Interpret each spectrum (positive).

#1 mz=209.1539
strong (>30%): 154.0499 191.1431 [C13H19O+ (loss of H2O)] 209.1535 [precursor] 109.0648 [C7H9O+ (loss of C6H12O)] 125.0961 [C8H13O+ (loss of C5H8O)] 135.0805 [C9H11O+ (loss of C4H10O)]
medium (5-30%): 173.1325 [C13H17+ (loss of 2 H2O)] 153.0910 [C9H13O2+ (loss of C4H8)] 112.0393 168.0654 109.1012 [C8H13+ (loss of C5H8O2)] 107.0856 [C8H11+ (loss of C5H10O2)] 69.0336 [C4H5O+ (loss of C9H16O)] 149.0961 [C10H13O+ (loss of C3H8O)] 123.0804 [C8H11O+ (loss of C5H10O)] 131.0856 [C10H11+ (loss of C3H10O2)] 121.1012 [C9H13+ (loss of C4H8O2)] 95.0855 [C7H11+ (loss of C6H10O2)] 83.0491 [C5H7O+ (loss of C8H14O)] 133.1012 [C10H13+ (loss of C3H8O2)] 111.0805 [C7H11O+ (loss of C6H10O)] 192.1466
Annotation: Ion formula C13H21O2+; adduct and structure open. Retention 241 s.

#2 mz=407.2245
strong (>30%): 207.0990 [C8H11N6O+] 177.0884 [C7H9N6+] 163.0727 [C6H7N6+]
medium (5-30%): 283.1515 269.1356 239.1253 135.0805 [C9H11O+] 253.1407 123.0553 [C6H7N2O+] 208.1022
weak (<5%): 301.1623 178.0925 345.1881
Annotation: Ion C15H31N6O7+, likely [M+H]+ of C15H30N6O7; structure open. Retention 242 s.
Structure candidates for C15H30N6O7 [M+H]+, most likely first: COCOCN(COC)c1nc(N(CO)COC)nc(N(COC)COC)n1, p=0.49; other, p=0.51

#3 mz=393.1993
strong (>30%): 393.1985 [precursor]
medium (5-30%): 309.1419 [C13H22N2NaO5+ (loss of C5H8O)] 163.0726 [C8H12NaO2+] 207.0989 [C10H16NaO3+ (loss of C8H14N2O3)] 177.0883 [C9H14NaO2+] 269.1354 [C12H22NaO5+ (loss of C6H8N2O)] 149.0233 [C8H5O3+] 220.0944 [C10H15NNaO3+ (loss of C8H15NO3)] 288.1569 [C15H23NNaO3+ (loss of C3H7NO3)]
weak (<5%): 239.1250 [C11H20NaO4+ (loss of C7H10N2O2)] 150.0267 165.0660 [C8H9N2O2+] 183.0742 [C6H12N2NaO3+] 238.1052 [C10H17NNaO4+ (loss of C8H13NO2)] 337.1367 [C14H22N2NaO6+ (loss of C4H8)] 195.0762 [C9H11N2O3+ (loss of C9H19NaO3)] 225.1095 [C10H18NaO4+ (loss of C8H12N2O2)] 167.0681 [C7H12NaO3+] 198.1125 [C10H16NO3+ (loss of C8H14NNaO3)] 267.1318 [C11H20N2NaO4+ (loss of C7H10O2)] 304.1514 [C15H23NNaO4+ (loss of C3H7NO2)] 310.1454
Annotation: Ion C18H30N2NaO6+, likely [M+Na]+ of C18H30N2O6; structure open. This scan alone may not settle the call. Retention 243 s.

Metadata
MS platform: Q Exactive
Study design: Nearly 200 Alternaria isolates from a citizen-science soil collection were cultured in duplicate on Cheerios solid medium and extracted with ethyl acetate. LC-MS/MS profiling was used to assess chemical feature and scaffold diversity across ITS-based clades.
Sample metadata: time: 3 weeks; method: C18 reverse phase, positive ESI, Q Exactive; material: fungal culture extract; run type: medium control; extract: ethyl acetate
Dataset: Chemical and Genetic Fungal Diversity
